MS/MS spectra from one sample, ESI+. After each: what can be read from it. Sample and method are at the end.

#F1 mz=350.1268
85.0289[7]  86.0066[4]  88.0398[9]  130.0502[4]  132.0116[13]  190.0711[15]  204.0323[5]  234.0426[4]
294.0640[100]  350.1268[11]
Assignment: Fragments with one fitting formula: 88.0398 C3H6NO2+, 85.0289 C4H5O2+. Retention time: 3.3 min.

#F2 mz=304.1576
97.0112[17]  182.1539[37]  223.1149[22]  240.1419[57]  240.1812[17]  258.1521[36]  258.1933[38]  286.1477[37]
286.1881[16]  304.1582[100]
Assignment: Likely formula C14H25NO4S ([M+H]+, ion C14H26NO4S+). Likely class: Carboxylic acids and derivatives. A better scan would help confirm this. (p = 0.90). Retention time: 3.6 min.
Assigned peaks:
- 304.1582: precursor
- 286.1477: C14H24NO3S+ loss of H2O
- 258.1521: C13H24NO2S+ loss of CH2O2
- 240.1419: C13H22NOS+ loss of CH2O2 + H2O
- 223.1149: C13H19OS+ loss of CH7NO3
- 182.1539: C11H20NO+
- 97.0112: C5H5S+
Structure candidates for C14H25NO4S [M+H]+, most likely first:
- O=C(O)CCCCCCCCCC1NC(C(=O)O)CS1 (in silico), p=0.14
- none of these, p=0.86

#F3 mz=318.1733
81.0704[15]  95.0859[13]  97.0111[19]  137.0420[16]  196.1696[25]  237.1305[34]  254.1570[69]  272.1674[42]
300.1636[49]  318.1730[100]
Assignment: Likely formula C15H27NO4S ([M+H]+, ion C15H28NO4S+). Likely class: Carboxylic acids and derivatives. (p = 0.92). Retention time: 3.9 min.
Assigned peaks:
- 318.1730: precursor
- 300.1636: C15H26NO3S+ loss of H2O
- 237.1305: C14H21OS+ loss of CH7NO3
- 196.1696: C12H22NO+
- 137.0420: C8H9S+
- 97.0111: C5H5S+
- 95.0859: C7H11+
- 81.0704: C6H9+
Structure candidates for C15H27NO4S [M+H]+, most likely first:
- O=C(O)CCCCCCCCCCC1NC(C(=O)O)CS1 (in silico), p=0.15
- O=C(O)CCCCCCCCC=CCNC(CS)C(=O)O (in silico), p=0.05
- none of these, p=0.80

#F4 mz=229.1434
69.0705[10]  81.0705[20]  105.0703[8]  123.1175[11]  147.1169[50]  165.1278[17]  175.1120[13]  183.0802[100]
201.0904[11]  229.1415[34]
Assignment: Precursor loses 3 H2O to 175.1120, CH2O2 + H2O to 165.1278. Fragments with one fitting formula: 165.1278 C11H17O+, 123.1175 C9H15+, 81.0705 C6H9+, 69.0705 C5H9+. Retention time: 4.1 min.

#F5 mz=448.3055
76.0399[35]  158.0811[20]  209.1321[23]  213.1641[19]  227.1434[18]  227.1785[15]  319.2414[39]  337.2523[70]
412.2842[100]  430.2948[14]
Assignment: Tentatively glycocholic acid, CC(CCC(=O)NCC(=O)O)C1CCC2C3C(O)CC4CC(O)CCC4(C)C3CC(O)C12C (C26H43NO6, [M+H-H2O]+). Retention time: 4.5 min.

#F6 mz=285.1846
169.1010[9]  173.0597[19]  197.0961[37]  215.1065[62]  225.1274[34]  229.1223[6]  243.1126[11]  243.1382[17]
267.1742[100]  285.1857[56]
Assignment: Likely formula C19H24O2 ([M+H]+, ion C19H25O2+). (p = 0.86). Retention time: 4.9 min.
Assigned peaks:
- 285.1857: precursor
- 267.1742: C19H23O+ loss of H2O
- 243.1382: C16H19O2+ loss of C3H6
- 229.1223: C15H17O2+ loss of C4H8
- 225.1274: C16H17O+ loss of C3H8O
- 215.1065: C14H15O2+ loss of C5H10
- 197.0961: C14H13O+ loss of C5H12O
- 173.0597: C11H9O2+
- 169.1010: C13H13+

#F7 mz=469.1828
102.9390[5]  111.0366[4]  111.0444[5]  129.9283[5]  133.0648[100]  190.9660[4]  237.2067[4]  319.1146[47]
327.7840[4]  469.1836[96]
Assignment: Likely formula C24H30O8 ([M+Na]+, ion C24H30NaO8+). (p = 0.80). Retention time: 5.2 min.
Assigned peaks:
- 469.1836: precursor
- 133.0648: C9H9O+
- 111.0444: C6H7O2+

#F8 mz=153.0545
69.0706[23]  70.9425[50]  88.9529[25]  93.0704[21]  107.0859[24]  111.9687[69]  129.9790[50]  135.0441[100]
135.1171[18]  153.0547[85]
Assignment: Likely formula C8H8O3 ([M+H]+, ion C8H9O3+). Retention time: 5.2 min.

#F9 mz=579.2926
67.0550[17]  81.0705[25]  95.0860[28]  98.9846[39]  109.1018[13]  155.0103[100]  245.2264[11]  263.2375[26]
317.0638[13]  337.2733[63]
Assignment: Ion formula probably C27H48O11P+. Likely class: Glycerophospholipids. (p = 0.81). Retention time: 5.8 min.
Assigned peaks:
- 317.0638: C9H18O10P+
- 263.2375: C18H31O+
- 245.2264: C18H29+
- 155.0103: C3H8O5P+
- 109.1018: C8H13+
- 98.9846: H4O4P+
- 95.0860: C7H11+
- 81.0705: C6H9+
- 67.0550: C5H7+

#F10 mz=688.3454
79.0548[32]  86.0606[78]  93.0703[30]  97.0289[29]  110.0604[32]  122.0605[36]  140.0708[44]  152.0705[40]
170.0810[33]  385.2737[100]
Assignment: [M+H]+ of C33H54NO12P; a weak lead is CCC=CCC=CCC=CCC=CCC=CCC=CCCC(=O)OC(CO)COP(=O)(O)OCCNCC1(O)OCC(O)C(O)C1O or something close to it. (p = 0.51). Retention time: 5.8 min.
Assigned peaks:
- 385.2737: C25H37O3+
- 170.0810: C8H12NO3+
- 152.0705: C8H10NO2+
- 140.0708: C7H10NO2+
- 122.0605: C7H8NO+
- 110.0604: C6H8NO+
- 97.0289: C5H5O2+
- 93.0703: C7H9+
- 86.0606: C4H8NO+
- 79.0548: C6H7+
Structure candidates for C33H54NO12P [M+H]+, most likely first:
- CCC=CCC=CCC=CCC=CCC=CCC=CCCC(=O)OCC(O)COP(=O)(O)OCCNCC1(O)OCC(O)C(O)C1O, p=0.30
- CCC=CCC=CCC=CCC=CCC=CCC=CCCC(=O)OC(CO)COP(=O)(O)OCCNCC1(O)OCC(O)C(O)C1O, p=0.29
- none of these, p=0.41

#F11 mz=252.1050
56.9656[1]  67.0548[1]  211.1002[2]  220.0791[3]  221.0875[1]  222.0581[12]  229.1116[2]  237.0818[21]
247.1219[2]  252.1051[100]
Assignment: Ion formula probably C13H18NO2S+. (p = 0.59). Retention time: 5.9 min.
Assigned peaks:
- 252.1051: precursor
- 237.0818: C12H15NO2S+•
- 222.0581: C11H12NO2S+ loss of C2H6
- 220.0791: C12H14NOS+ loss of CH4O
- 67.0548: C5H7+

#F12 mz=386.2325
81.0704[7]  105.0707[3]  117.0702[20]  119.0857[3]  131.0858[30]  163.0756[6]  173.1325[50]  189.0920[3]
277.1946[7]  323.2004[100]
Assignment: Composition C23H32NO4+; not identified further. Retention time: 5.9 min.

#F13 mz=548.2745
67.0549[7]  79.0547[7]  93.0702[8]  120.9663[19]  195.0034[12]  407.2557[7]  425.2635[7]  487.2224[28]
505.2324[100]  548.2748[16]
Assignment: Composition C27H44NNaO7P+; not identified further. Retention time: 6.0 min.

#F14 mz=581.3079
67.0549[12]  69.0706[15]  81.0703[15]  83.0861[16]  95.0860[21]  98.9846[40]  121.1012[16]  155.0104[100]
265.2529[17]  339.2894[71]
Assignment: Tentatively the lipid LPI 18:1 (C27H51O12P, [M+H-H2O]+). (p = 0.54). Retention time: 6.1 min.
Assigned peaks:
- 339.2894: C21H39O3+
- 265.2529: C18H33O+
- 155.0104: C3H8O5P+
- 121.1012: C9H13+
- 98.9846: H4O4P+
- 95.0860: C7H11+
- 83.0861: C6H11+
- 81.0703: C6H9+
- 69.0706: C5H9+
- 67.0549: C5H7+

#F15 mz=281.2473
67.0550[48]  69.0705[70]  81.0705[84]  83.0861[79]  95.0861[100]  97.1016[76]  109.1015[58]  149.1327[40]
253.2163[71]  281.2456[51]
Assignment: Precursor loses C2H4 to 253.2163. Formula candidates: C18H33O2+ (score 0.91, explains 75%). Under C18H33O2+: fragments: 253.2163 C16H29O2+, 149.1327 C11H17+, 109.1015 C8H13+, 97.1016 C7H13+, 95.0861 C7H11+, 83.0861 C6H11+, 81.0705 C6H9+, 69.0705 C5H9+, 67.0550 C5H7+. Retention time: 6.4 min.

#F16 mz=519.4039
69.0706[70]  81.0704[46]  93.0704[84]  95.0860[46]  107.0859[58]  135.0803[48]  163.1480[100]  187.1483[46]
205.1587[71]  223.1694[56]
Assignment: Likely formula C32H54O5 ([M+H]+, ion C32H55O5+). (p = 0.72). Retention time: 7.1 min.
Assigned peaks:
- 223.1694: C14H23O2+
- 205.1587: C14H21O+
- 187.1483: C14H19+
- 163.1480: C12H19+
- 135.0803: C9H11O+
- 107.0859: C8H11+
- 95.0860: C7H11+
- 93.0704: C7H9+
- 81.0704: C6H9+
- 69.0706: C5H9+

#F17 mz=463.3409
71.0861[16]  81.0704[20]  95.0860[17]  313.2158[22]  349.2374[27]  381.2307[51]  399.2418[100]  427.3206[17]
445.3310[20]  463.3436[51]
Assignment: Precursor loses H2O to 445.3310, 2 H2O to 427.3206. Fragments with one fitting formula: 95.0860 C7H11+, 81.0704 C6H9+, 71.0861 C5H11+. Retention time: 7.2 min.

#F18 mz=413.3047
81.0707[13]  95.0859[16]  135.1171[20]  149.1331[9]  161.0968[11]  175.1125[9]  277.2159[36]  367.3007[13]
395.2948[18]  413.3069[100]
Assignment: Likely formula C27H40O3 ([M+H]+, ion C27H41O3+). Likely class: Steroids and steroid derivatives. (p = 0.92). Retention time: 7.4 min.
Assigned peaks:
- 413.3069: precursor
- 395.2948: C27H39O2+ loss of H2O
- 367.3007: C26H39O+ loss of CH2O2
- 175.1125: C12H15O+
- 161.0968: C11H13O+
- 149.1331: C11H17+
- 135.1171: C10H15+
- 95.0859: C7H11+
- 81.0707: C6H9+
Structure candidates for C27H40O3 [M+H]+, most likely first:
- CC(CCCC(C)C1CCC2C3C=CC4=CC(=O)CCC4(C)C3CCC12C)C(=O)O (in silico), p=0.15
- COC(=O)CCCCC(C)C1CCC2C3C=CC4=CC(=O)CCC4(C)C3CCC12C, p=0.04
- none of these, p=0.81

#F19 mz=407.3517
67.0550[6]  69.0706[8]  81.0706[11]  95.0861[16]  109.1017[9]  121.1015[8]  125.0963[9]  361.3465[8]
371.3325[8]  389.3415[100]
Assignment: Tentatively the lipid FA 26:3;O (C26H46O3, [M+H]+). (p = 0.52). Retention time: 7.5 min.
Assigned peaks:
- 389.3415: C26H45O2+ loss of H2O
- 371.3325: C26H43O+ loss of 2 H2O
- 361.3465: C25H45O+ loss of CH2O2
- 125.0963: C8H13O+
- 121.1015: C9H13+
- 109.1017: C8H13+
- 95.0861: C7H11+
- 81.0706: C6H9+
- 69.0706: C5H9+
- 67.0550: C5H7+

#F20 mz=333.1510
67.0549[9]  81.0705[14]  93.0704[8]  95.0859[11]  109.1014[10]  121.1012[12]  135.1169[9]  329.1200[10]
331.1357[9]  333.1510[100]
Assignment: Fragments with one fitting formula: 135.1169 C10H15+, 121.1012 C9H13+, 109.1014 C8H13+, 95.0859 C7H11+, 93.0704 C7H9+, 81.0705 C6H9+, 67.0549 C5H7+. Formula candidates: C19H25O3S+ (score 0.10, explains 64%). Retention time: 7.5 min.

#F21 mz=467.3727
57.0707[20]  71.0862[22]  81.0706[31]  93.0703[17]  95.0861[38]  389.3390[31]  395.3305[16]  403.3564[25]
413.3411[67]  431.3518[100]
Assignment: Composition C28H51O5+; not identified further. Retention time: 7.6 min.

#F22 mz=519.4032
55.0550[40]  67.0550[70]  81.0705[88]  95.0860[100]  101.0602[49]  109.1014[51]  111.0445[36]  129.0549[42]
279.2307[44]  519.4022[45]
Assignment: Fragments with one fitting formula: 129.0549 C6H9O3+, 111.0445 C6H7O2+, 109.1014 C8H13+, 101.0602 C5H9O2+, 95.0860 C7H11+, 81.0705 C6H9+. Retention time: 7.8 min.

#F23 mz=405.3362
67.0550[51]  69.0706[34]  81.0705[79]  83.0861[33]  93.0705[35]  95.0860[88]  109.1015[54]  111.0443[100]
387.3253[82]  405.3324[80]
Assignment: Fragments with one fitting formula: 111.0443 C6H7O2+, 109.1015 C8H13+, 95.0860 C7H11+, 93.0705 C7H9+, 83.0861 C6H11+, 81.0705 C6H9+. Retention time: 8.1 min.

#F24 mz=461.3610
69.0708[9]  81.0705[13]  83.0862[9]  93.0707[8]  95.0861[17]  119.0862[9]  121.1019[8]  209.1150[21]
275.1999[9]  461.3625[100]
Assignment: Fragments with one fitting formula: 121.1019 C9H13+, 119.0862 C9H11+, 95.0861 C7H11+, 83.0862 C6H11+, 81.0705 C6H9+. Retention time: 8.2 min.

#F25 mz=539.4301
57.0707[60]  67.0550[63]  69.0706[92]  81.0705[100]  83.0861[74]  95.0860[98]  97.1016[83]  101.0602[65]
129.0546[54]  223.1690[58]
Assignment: Ion formula probably C32H59O6+. Another ion of the same compound would help confirm this. (p = 0.61). Retention time: 8.2 min.
Assigned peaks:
- 223.1690: C14H23O2+
- 129.0546: C6H9O3+
- 101.0602: C5H9O2+
- 97.1016: C7H13+
- 95.0860: C7H11+
- 83.0861: C6H11+
- 81.0705: C6H9+
- 69.0706: C5H9+
- 67.0550: C5H7+
- 57.0707: C4H9+

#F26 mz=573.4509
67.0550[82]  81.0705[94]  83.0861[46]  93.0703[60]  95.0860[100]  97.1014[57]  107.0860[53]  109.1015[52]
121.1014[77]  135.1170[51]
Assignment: Fragments with one fitting formula: 135.1170 C10H15+, 121.1014 C9H13+, 109.1015 C8H13+, 107.0860 C8H11+, 97.1014 C7H13+, 95.0860 C7H11+, 93.0703 C7H9+, 83.0861 C6H11+, 81.0705 C6H9+. Retention time: 8.2 min.

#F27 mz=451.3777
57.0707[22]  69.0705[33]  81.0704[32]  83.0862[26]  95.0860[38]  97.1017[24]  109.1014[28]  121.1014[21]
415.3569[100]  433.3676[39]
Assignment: Composition C28H51O4+; not identified further. (p = 0.97). Retention time: 8.3 min.
Assigned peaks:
- 433.3676: C28H49O3+ loss of H2O
- 121.1014: C9H13+
- 109.1014: C8H13+
- 97.1017: C7H13+
- 95.0860: C7H11+
- 83.0862: C6H11+
- 81.0704: C6H9+
- 69.0705: C5H9+
- 57.0707: C4H9+

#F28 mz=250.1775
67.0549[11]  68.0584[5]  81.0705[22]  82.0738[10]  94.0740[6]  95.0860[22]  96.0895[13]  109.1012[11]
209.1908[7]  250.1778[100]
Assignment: Likely formula C13H25NO2 ([M+Na]+, ion C13H25NNaO2+). Another ion of the same compound would help confirm this. (p = 0.80). Retention time: 8.3 min.
Assigned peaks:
- 250.1778: precursor
- 109.1012: C8H13+
- 95.0860: C7H11+
- 81.0705: C6H9+
- 67.0549: C5H7+

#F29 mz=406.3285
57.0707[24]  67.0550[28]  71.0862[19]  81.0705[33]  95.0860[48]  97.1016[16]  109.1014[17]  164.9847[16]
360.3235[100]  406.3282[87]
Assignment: Ion formula probably C23H45NNaO3+. Another ion of the same compound would help confirm this. (p = 0.77). Retention time: 8.4 min.
Assigned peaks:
- 406.3282: precursor
- 109.1014: C8H13+
- 97.1016: C7H13+
- 95.0860: C7H11+
- 81.0705: C6H9+
- 71.0862: C5H11+
- 67.0550: C5H7+
- 57.0707: C4H9+

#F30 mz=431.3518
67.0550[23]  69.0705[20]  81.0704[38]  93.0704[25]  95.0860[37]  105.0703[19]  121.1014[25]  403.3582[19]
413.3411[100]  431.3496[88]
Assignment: Precursor loses CO to 403.3582. Fragments with one fitting formula: 121.1014 C9H13+, 105.0703 C8H9+, 95.0860 C7H11+, 93.0704 C7H9+, 81.0704 C6H9+, 69.0705 C5H9+. Retention time: 8.4 min.

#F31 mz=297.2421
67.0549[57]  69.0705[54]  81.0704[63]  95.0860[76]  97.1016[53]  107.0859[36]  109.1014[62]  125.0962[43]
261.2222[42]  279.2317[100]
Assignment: Tentatively the lipid FA 18:1;O2 (C18H34O4, [M+H-H2O]+). (p = 0.54). Retention time: 8.6 min.
Assigned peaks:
- 279.2317: C18H31O2+ loss of H2O
- 261.2222: C18H29O+ loss of 2 H2O
- 125.0962: C8H13O+
- 109.1014: C8H13+
- 107.0859: C8H11+
- 97.1016: C7H13+
- 95.0860: C7H11+
- 81.0704: C6H9+
- 69.0705: C5H9+
- 67.0549: C5H7+

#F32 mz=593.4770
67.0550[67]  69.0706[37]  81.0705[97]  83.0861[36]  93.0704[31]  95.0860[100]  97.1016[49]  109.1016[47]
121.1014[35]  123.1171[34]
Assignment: Ion formula probably C36H65O6+. Another ion of the same compound would help confirm this. (p = 0.73). Retention time: 8.6 min.
Assigned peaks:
- 123.1171: C9H15+
- 121.1014: C9H13+
- 109.1016: C8H13+
- 97.1016: C7H13+
- 95.0860: C7H11+
- 93.0704: C7H9+
- 83.0861: C6H11+
- 81.0705: C6H9+
- 69.0706: C5H9+
- 67.0550: C5H7+

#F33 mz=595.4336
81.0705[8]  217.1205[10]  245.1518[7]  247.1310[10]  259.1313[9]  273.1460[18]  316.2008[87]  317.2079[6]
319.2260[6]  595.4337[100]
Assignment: Fragments with one fitting formula: 81.0705 C6H9+. Retention time: 8.6 min.

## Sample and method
Sample origin: Homo sapiens
Mass spectrometer: Q Exactive
Study design: Human plasma and cerebrospinal fluid were profiled by untargeted LC-MS/MS to study metabolic differences linked to Alzheimer's disease. Samples come from subjects classed as healthy or chronic illness, with CSF and plasma from many of the same people.
This injection: clinical group: Alzheimer's disease or chronic illness; material: blood plasma; extract: methanol-water (4:1); method: C18 reverse phase, positive mode, Q Exactive
Title: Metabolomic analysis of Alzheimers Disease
